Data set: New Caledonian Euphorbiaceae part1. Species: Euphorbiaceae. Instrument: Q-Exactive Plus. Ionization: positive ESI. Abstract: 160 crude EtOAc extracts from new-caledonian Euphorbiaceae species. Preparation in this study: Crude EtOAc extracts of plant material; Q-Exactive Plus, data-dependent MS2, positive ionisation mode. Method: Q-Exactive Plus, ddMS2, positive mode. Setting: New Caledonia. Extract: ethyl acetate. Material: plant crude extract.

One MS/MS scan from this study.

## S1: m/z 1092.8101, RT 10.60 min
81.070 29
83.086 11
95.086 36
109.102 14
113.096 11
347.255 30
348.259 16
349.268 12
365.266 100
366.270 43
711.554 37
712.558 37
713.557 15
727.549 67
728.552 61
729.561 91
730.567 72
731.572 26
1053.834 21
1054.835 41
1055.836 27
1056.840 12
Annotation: Low-mass fragments fit 113.096 C7H13O+, 109.102 C8H13+, 95.086 C7H11+, 83.086 C6H11+, 81.070 C6H9+.
